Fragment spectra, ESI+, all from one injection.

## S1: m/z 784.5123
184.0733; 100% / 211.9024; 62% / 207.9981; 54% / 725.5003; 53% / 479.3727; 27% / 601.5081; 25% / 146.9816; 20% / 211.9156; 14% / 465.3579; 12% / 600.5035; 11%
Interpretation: A weak lead: PS 36:4, C42H74NO10P, [M+H]+. Observed at 889 s.
Annotated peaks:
  184.0733: C5H15NO4P+
  465.3579: C28H49O5+
  479.3727: C29H51O5+
  601.5081: C38H67NO4+•
  725.5003: C40H72NO8P+•

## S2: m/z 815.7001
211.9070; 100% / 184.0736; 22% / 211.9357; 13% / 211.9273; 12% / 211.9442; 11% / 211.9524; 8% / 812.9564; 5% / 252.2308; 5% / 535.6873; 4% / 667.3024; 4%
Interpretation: Ion formula C47H96N2O6P+; adduct and structure open. Much of the strong signal is not assigned to this ion. Observed at 896 s.

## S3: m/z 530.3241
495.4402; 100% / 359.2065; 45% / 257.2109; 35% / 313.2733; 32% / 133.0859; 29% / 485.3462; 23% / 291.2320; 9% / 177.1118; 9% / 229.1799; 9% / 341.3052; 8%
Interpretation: Small ions: 133.0859 C6H13O3+. No formula scored well. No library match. Observed at 934 s.

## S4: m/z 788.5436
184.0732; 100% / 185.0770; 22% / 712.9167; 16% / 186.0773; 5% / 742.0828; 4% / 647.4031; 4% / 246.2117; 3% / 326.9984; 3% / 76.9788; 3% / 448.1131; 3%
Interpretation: Ion C42H79NO10P+, likely [M+H]+ of C42H78NO10P; structure open. Class: Glycerophospholipids. Observed at 942 s.
Annotated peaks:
  184.0732: C5H15NO4P+

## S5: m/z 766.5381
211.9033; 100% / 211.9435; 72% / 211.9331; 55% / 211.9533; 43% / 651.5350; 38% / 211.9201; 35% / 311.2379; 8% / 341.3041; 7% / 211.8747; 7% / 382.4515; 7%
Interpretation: Best ion formula, uncertain: C43H77NO8P+. A better scan would help confirm this. Much of the strong signal is not assigned to this ion. Observed at 951 s.

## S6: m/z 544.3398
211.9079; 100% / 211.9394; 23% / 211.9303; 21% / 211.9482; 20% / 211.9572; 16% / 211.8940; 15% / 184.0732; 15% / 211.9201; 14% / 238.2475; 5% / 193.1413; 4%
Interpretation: Best ion formula, uncertain: C28H51NO7P+. A better scan would help confirm this. Much of the strong signal is not assigned to this ion. Observed at 979 s.

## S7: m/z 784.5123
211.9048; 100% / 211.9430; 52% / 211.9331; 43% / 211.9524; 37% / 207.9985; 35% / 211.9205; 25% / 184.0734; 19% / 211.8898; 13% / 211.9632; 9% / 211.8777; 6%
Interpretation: Best ion formula, uncertain: C42H75NO10P+. Much of the strong signal is not assigned to this ion. Observed at 990 s.

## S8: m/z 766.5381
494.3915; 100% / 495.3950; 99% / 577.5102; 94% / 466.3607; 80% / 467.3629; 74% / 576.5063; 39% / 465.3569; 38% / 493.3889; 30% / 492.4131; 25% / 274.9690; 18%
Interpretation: Best ion formula, uncertain: C43H77NO8P+. Observed at 1042 s.

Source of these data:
Organism or sample type: Saccharomyces cerevisiae
Mass spectrometer: Q Exactive
Sample: material: yeast lipid extract spiked with target lipid standards; method: LC-MS PRM, Q Exactive HF, C18 reverse phase
Project: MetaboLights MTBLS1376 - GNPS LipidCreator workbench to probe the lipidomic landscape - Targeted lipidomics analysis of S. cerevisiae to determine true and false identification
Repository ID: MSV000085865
